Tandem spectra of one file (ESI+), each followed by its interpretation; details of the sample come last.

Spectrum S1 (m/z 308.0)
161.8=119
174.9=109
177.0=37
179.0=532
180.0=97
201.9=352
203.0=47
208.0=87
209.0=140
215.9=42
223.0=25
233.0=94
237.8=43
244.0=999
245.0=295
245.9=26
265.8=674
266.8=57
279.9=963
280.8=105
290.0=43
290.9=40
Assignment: Ion formula probably C13H8Cl2N3O2+. May be an in-source fragment. Eluted at 9.0 min. Collision energy 35.

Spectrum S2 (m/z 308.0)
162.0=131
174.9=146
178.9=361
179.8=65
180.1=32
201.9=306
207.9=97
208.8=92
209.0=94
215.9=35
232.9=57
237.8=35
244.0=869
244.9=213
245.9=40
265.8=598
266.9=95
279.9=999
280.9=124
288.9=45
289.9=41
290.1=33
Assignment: Ion formula probably C13H8Cl2N3O2+. May be an in-source fragment. Eluted at 9.1 min. Collision energy 35.

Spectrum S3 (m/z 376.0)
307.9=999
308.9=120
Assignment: Ion formula probably C15H17Cl3N3O2+. This scan alone may not settle the call. Eluted at 9.2 min. Collision energy 35.

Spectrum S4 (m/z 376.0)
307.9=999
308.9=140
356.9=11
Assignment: Ion formula C15H17Cl3N3O2+; adduct and structure open. This scan alone may not settle the call. Eluted at 9.3 min. Collision energy 35.

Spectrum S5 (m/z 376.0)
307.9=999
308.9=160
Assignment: Ion formula C15H17Cl3N3O2+; adduct and structure open. This scan alone may not settle the call. Eluted at 9.4 min. Collision energy 35.

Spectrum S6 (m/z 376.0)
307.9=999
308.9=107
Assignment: Ion formula probably C15H17Cl3N3O2+. This scan alone may not settle the call. Eluted at 9.5 min. Collision energy 35.

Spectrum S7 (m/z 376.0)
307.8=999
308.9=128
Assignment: Ion formula probably C15H17Cl3N3O2+. This scan alone may not settle the call. Eluted at 9.6 min. Collision energy 35.

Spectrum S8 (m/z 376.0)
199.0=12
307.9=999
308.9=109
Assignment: Ion formula C15H17Cl3N3O2+; adduct and structure open. This scan alone may not settle the call. Eluted at 9.8 min. Collision energy 35.

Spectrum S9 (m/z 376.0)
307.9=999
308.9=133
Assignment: Ion formula C15H17Cl3N3O2+; adduct and structure open. This scan alone may not settle the call. Eluted at 9.9 min. Collision energy 35.

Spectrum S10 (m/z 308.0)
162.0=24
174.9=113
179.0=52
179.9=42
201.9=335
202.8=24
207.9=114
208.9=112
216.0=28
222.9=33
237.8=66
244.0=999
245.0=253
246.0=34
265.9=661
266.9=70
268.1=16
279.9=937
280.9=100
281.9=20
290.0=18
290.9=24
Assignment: Ion formula probably C13H8Cl2N3O2+. May be an in-source fragment. Eluted at 9.9 min. Collision energy 35.

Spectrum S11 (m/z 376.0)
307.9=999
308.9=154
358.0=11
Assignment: Ion formula C15H17Cl3N3O2+; adduct and structure open. This scan alone may not settle the call. Eluted at 10.0 min. Collision energy 35.

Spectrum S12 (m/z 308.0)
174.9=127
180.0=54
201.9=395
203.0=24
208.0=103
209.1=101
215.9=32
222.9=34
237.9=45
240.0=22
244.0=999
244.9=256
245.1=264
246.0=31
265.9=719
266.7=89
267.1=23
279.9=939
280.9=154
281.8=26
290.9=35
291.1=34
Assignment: Ion formula probably C13H8Cl2N3O2+. May be an in-source fragment. Eluted at 10.0 min. Collision energy 35.

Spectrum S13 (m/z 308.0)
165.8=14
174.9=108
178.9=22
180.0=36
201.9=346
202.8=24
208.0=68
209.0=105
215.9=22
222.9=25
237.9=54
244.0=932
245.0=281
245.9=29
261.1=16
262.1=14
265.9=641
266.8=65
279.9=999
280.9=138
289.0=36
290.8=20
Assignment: Ion formula probably C13H8Cl2N3O2+. May be an in-source fragment. Eluted at 10.1 min. Collision energy 35.

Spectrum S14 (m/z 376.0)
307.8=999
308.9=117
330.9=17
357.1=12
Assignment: Ion formula C15H17Cl3N3O2+; adduct and structure open. This scan alone may not settle the call. Eluted at 10.2 min. Collision energy 35.

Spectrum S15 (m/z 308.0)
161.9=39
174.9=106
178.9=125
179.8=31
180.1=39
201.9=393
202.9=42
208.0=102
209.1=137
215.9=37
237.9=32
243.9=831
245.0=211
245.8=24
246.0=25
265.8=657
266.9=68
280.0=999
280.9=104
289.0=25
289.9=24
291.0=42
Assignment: Ion formula probably C13H8Cl2N3O2+. May be an in-source fragment. Eluted at 10.2 min. Collision energy 35.

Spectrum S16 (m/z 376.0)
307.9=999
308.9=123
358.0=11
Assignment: Ion formula C15H17Cl3N3O2+; adduct and structure open. This scan alone may not settle the call. Eluted at 10.3 min. Collision energy 35.

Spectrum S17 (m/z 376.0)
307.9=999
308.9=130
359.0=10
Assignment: Ion formula probably C15H17Cl3N3O2+. This scan alone may not settle the call. Eluted at 10.4 min. Collision energy 35.

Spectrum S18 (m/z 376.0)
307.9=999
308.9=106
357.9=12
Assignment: Ion formula probably C15H17Cl3N3O2+. This scan alone may not settle the call. Eluted at 10.6 min. Collision energy 35.

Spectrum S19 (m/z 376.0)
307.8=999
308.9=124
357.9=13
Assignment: Ion formula C15H17Cl3N3O2+; adduct and structure open. This scan alone may not settle the call. Eluted at 10.7 min. Collision energy 35.

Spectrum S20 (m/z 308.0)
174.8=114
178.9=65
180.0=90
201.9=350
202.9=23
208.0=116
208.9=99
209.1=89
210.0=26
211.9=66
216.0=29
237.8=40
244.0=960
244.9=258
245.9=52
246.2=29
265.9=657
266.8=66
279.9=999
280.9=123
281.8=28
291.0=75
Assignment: Ion formula probably C13H8Cl2N3O2+. May be an in-source fragment. Eluted at 10.7 min. Collision energy 35.

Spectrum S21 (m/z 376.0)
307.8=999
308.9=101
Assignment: Ion formula probably C15H17Cl3N3O2+. This scan alone may not settle the call. Eluted at 10.9 min. Collision energy 35.

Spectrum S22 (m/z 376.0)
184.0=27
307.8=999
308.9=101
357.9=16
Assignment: Ion formula probably C15H17Cl3N3O2+. This scan alone may not settle the call. Eluted at 11.2 min. Collision energy 35.

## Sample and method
Species named by the depositors: Lotus japonicus
Acquired on: LTQ-FT (Thermo Fisher Scientific)
This injection: tissue: leaf; organism: Lotus japonicus; ecotype: B-129
Title: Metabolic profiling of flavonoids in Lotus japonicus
